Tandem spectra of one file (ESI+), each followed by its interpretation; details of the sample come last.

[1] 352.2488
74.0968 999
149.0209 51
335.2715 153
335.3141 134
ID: By mass alone: 74.0968 C4H12N+. Tentative formulas, best first: C20H34NO4+ 0.62. Eluted at 3.4 min.

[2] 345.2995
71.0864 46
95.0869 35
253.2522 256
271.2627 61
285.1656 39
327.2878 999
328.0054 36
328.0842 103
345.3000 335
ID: Tentatively the lipid MG 17:0 (C20H40O4, [M+H]+). Eluted at 3.3 min.
Peak assignments: 71.0864 = C5H11+; 253.2522 = C17H33O+; 271.2627 = C17H35O2+; 327.2878 = C20H39O3+; 345.3000 = precursor

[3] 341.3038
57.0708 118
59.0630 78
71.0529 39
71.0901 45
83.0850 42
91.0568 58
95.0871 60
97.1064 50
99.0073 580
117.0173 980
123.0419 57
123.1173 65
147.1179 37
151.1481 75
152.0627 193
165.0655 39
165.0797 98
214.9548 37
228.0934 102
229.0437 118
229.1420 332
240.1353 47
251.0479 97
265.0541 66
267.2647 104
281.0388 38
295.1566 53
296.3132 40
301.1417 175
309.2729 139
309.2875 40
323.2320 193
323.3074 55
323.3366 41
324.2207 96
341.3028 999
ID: By mass alone: 151.1481 C11H19+, 123.1173 C9H15+, 99.0073 C4H3O3+, 57.0708 C4H9+. Eluted at 3.4 min.

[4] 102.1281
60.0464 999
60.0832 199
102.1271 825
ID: Tentative composition C6H16N+. Eluted at 3.5 min.

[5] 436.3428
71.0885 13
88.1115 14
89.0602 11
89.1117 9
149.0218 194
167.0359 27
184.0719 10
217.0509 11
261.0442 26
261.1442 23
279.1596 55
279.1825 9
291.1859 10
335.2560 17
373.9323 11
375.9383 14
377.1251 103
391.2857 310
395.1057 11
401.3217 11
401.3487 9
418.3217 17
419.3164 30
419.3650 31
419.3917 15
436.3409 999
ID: Tentative composition C26H46NO4+. This scan alone may not settle the call. Eluted at 3.4 min.
Peak assignments: 279.1596 = C16H23O4+; 391.2857 = C24H39O4+; 419.3164 = C26H43O4+; 436.3409 = precursor

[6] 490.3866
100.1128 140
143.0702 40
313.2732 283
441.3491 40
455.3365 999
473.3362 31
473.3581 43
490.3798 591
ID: By mass alone: 100.1128 C6H14N+. Tentative formulas, best first: C25H52N3O6+ 0.17. Eluted at 3.4 min.

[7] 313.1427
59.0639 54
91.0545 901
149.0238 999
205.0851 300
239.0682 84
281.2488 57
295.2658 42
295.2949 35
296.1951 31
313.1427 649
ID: By mass alone: 91.0545 C7H7+. Tentative formulas, best first: C14H22ClN4O2+ 0.26. Eluted at 3.4 min.

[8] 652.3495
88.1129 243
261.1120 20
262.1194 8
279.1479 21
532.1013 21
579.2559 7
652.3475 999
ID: By mass alone: 88.1129 C5H14N+. Tentative formulas, best first: C37H50NO9+ 0.27. Eluted at 3.4 min.

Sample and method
Sample origin: Mus musculus
Study design: Tibialis anterior muscle from wild type mice and mdx/mTR mice, a model of muscular dystrophy, was profiled by metabolomics and shotgun lipidomics. The two genotype groups (6 mice each) are compared.
This injection: genotype: wild type; material: tibialis anterior skeletal muscle; method: positive mode
Project: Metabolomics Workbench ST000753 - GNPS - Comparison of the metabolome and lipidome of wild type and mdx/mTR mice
Keywords: Metabolomics Workbench, ST000753, MS analysis
MassIVE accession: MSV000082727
